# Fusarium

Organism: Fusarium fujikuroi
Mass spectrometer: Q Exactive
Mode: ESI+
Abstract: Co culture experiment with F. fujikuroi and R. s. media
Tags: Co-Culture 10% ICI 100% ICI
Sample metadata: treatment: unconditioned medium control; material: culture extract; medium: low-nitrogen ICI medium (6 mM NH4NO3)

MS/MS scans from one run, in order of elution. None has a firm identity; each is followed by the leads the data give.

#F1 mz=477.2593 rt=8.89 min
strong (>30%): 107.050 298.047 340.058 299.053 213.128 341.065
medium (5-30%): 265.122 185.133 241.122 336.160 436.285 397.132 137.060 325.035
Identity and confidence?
Tentative composition C25H37N2O7+. This scan alone may not settle the call.

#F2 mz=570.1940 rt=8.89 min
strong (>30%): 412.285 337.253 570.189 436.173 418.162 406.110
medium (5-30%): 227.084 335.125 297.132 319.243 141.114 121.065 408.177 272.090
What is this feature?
Small ions: 121.065 C8H9O+.

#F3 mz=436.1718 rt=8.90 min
strong (>30%): 436.173 [C23H27NNaO6+ precursor]
medium (5-30%): 161.096 [C11H13O+] 267.135 [C16H20NaO2+] 119.050 [C8H7O+] 421.150 [C22H24NNaO6+•] 231.066 [C13H11O4+] 149.060 [C9H9O2+] 209.117 [C12H17O3+]
weak (<5%): 245.066 [C11H12NNaO4+•] 191.107 [C12H15O2+] 268.139 162.100 318.147 [C19H21NNaO2+] 263.108 [C18H15O2+]
What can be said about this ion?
C23H27NNaO6+; most likely C23H27NO6 as [M+Na]+. No structure assigned. This ion alone may not settle the call.

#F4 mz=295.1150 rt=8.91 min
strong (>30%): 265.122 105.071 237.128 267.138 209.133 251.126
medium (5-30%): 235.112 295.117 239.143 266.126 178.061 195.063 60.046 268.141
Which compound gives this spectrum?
Tentative composition C13H20NaO6+. This ion alone may not settle the call. Much of the strong signal is not assigned to this ion.

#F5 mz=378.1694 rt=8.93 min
strong (>30%): 318.149 [C21H20NO2+] 319.157 [C21H21NO2+•] 300.139 [C21H18NO+] 346.144 [C22H20NO3+]
medium (5-30%): 328.134 [C22H18NO2+] 378.170 [C23H24NO4+ precursor] 316.133 [C21H18NO2+] 320.165 [C21H22NO2+] 290.154 [C20H20NO+] 358.274 263.108 [C18H15O2+] 303.126 301.143 105.071 [C8H9+]
What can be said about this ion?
Tentative composition C23H24NO4+.

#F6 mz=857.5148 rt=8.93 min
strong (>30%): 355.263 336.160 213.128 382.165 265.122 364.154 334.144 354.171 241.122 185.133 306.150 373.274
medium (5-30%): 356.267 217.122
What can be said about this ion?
No confident match or formula.

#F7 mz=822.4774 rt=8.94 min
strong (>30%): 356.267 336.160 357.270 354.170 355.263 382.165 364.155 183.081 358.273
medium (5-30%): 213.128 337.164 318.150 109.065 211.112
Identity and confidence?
Small ions: 109.065 C7H9O+.

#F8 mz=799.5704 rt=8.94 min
strong (>30%): 355.263 [C24H35O2+]
medium (5-30%): 356.267 373.274 [C24H37O3+] 337.253 [C24H33O+]
weak (<5%): 245.154 [C16H21O2+] 374.277 319.243 213.164
What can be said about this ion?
Tentative composition C48H79O9+. This ion alone may not settle the call.

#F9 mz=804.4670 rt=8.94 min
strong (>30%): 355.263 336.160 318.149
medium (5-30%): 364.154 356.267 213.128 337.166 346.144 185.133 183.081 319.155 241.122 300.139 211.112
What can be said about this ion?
Unknown.

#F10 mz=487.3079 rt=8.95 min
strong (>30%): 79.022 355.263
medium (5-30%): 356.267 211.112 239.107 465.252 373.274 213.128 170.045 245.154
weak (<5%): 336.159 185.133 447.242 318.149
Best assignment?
Tentative formulas, best first: C26H47O6S+ (score 0.21, explains 74%).

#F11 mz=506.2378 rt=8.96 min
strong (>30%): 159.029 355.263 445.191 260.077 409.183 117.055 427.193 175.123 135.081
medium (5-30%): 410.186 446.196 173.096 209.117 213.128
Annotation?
Small ions: 135.081 C9H11O+, 117.055 C5H9O3+.

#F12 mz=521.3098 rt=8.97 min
strong (>30%): 209.118 [C12H17O3+] 135.081 [C9H11O+] 281.175 [C16H25O4+]
medium (5-30%): 191.107 [C12H15O2+] 173.096 [C12H13O+] 210.121 73.066 [C4H9O+] 161.096 [C11H13O+] 136.084 263.164 [C16H23O3+] 282.178
weak (<5%): 147.102 192.110 174.100
Identity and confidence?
Tentative composition C29H45O8+. Class: Benzene and substituted derivatives.

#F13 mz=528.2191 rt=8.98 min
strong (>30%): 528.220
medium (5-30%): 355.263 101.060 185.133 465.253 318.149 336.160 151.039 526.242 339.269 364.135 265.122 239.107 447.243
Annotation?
Small ions: 101.060 C5H9O2+.

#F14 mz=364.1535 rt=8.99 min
strong (>30%): 306.147 71.087 [C5H11+] 263.107 [C18H15O2+] 318.149 [C21H20NO2+] 364.154 [C22H22NO4+ precursor] 129.055 [C6H9O3+] 111.045 [C6H7O2+]
medium (5-30%): 336.160 [C21H22NO3+] 334.145 [C21H20NO3+] 288.139 [C20H18NO+] 346.144 [C22H20NO3+] 105.071 [C8H9+] 101.060 [C5H9O2+] 278.154 [C19H20NO+]
What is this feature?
Composition C22H22NO4+; not identified further.

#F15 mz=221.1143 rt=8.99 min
strong (>30%): 221.115 [C11H18NaO3+ precursor] 219.175 205.159
medium (5-30%): 159.117 203.180 107.086 [C8H11+] 163.148 147.117 [C11H15+] 109.102 [C8H13+] 95.086 [C7H11+] 121.102 [C9H13+] 121.029 119.086 [C9H11+] 133.102 [C10H13+]
Best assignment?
Tentative composition C11H18NaO3+. This spectrum alone may not be enough to confirm it.

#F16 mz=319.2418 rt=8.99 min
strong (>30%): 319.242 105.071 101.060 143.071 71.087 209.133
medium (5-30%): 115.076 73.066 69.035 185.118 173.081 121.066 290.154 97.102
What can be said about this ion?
Tentative composition C24H31+. This spectrum alone may not be enough to confirm it.

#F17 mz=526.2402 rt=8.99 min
strong (>30%): 526.242 [C27H37NNaO8+ precursor] 355.263 267.136 [C16H20NaO2+] 508.231 [C27H35NNaO7+] 353.248 465.254 101.061 [C5H9O2+] 335.125 [C19H20NaO4+]
medium (5-30%): 339.269 [C24H35O+] 282.095 [C11H17NNaO6+] 447.242 [C26H34NNaO4+•] 354.251 335.238 [C24H31O+] 371.259 [C24H35O3+]
Which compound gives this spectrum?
C27H37NNaO8+; most likely C27H37NO8 as [M+Na]+. No structure assigned.

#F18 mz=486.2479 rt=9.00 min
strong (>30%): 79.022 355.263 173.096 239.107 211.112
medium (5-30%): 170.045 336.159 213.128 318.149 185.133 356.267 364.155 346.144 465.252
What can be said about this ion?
No annotation.

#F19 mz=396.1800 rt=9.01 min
strong (>30%): 336.160 [C21H22NO3+] 318.149 [C21H20NO2+] 263.107 [C18H15O2+] 319.158 [C21H21NO2+•] 364.154 [C22H22NO4+] 211.112 [C15H15O+] 346.144 [C22H20NO3+] 300.139 [C21H18NO+]
medium (5-30%): 306.149 [C20H20NO2+] 239.107 [C16H15O2+] 303.138 [C21H19O2+] 170.045 [C7H8NO4+] 337.166 185.133 [C14H17+]
What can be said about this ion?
C23H26NO5+; most likely C23H25NO5 as [M+H]+. No structure assigned.

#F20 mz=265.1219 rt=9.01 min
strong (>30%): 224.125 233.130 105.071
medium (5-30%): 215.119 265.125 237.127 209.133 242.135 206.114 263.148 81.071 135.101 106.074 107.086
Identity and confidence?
Composition C18H17O2+; not identified further. This scan alone may not settle the call. Much of the strong signal is not assigned to this ion.

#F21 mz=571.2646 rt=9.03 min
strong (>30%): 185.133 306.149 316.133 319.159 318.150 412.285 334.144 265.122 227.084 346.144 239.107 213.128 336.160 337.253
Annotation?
Tentative formulas, best first: C30H39N2O9+ (score 0.26, explains 95%).

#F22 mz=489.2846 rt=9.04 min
strong (>30%): 355.263 [C24H35O2+] 356.267
medium (5-30%): 173.096 [C12H13O+] 79.022 117.055 [C5H9O3+] 245.154 [C16H21O2+] 247.170 [C16H23O2+] 135.081 [C9H11O+] 174.100 185.133 [C14H17+] 213.128 [C15H17O+] 209.116 145.102 [C11H13+] 213.163 [C16H21+]
Identity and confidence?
Tentative composition C28H41O7+.

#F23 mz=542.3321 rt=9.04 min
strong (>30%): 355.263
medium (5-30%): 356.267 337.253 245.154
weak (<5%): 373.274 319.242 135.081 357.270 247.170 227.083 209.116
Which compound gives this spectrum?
Composition C28H48NO9+; not identified further. This ion alone may not settle the call. Much of the strong signal is not assigned to this ion.

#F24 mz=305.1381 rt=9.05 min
strong (>30%): 105.071 [C8H9+] 101.060 [C5H9O2+]
medium (5-30%): 271.154 71.087 [C5H11+] 73.066 [C4H9O+] 106.074 233.130
weak (<5%): 224.125 101.024 265.104 129.019 193.050 86.097 242.135
Identity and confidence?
C17H21O5+; most likely C17H20O5 as [M+H]+. No structure assigned.

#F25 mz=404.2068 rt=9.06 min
strong (>30%): 255.138 [C17H19O2+] 283.133 [C18H19O3+] 213.128 [C15H17O+] 241.122 [C16H17O2+] 315.159 [C19H23O4+]
medium (5-30%): 105.071 [C8H9+] 237.127 [C17H17O+] 90.056 [C3H8NO2+] 227.143 [C16H19O+] 256.141 101.061 [C5H9O2+] 209.134 [C16H17+] 284.137 165.091 [C10H13O2+]
What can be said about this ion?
C22H30NO6+; most likely C22H29NO6 as [M+H]+. No structure assigned.

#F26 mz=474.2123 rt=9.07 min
strong (>30%): 211.112 [C15H15O+] 472.304 239.107 [C16H15O2+] 213.128 [C15H17O+] 196.061 [C9H10NO4+] 336.160 [C21H22NO3+] 185.133 [C14H17+] 314.129 318.151 60.057
medium (5-30%): 173.096 [C12H13O+] 325.070 364.155 [C22H22NO4+] 256.081
What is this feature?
C25H32NO8+; most likely C25H31NO8 as [M+H]+. No structure assigned.

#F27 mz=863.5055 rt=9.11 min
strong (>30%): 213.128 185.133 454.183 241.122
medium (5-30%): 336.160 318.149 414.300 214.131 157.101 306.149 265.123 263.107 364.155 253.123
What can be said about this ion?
Small ions: 157.101 C12H13+.

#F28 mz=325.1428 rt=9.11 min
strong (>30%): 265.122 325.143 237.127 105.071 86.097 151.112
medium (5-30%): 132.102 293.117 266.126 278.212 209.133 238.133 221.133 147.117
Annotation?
Losses from the precursor: CH4O to 293.117, C2H4O2 to 265.122. Small ions: 147.117 C11H15+, 132.102 C6H14NO2+, 105.071 C8H9+, 86.097 C5H12N+. Commonly read as 86.097 (leucine or isoleucine immonium), though other structures fit. Tentative formulas, best first: C12H25N2O6S+ (score 0.09, explains 87%).

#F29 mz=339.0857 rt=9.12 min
strong (>30%): 105.071 [C8H9+] 339.087 [C19H15O6+ precursor]
medium (5-30%): 161.096 305.139 231.138 324.063 [C18H12O6+•] 101.061 189.092 223.132 201.128 133.102 73.066 185.133 187.112
What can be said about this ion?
Tentative composition C19H15O6+. This ion alone may not settle the call.
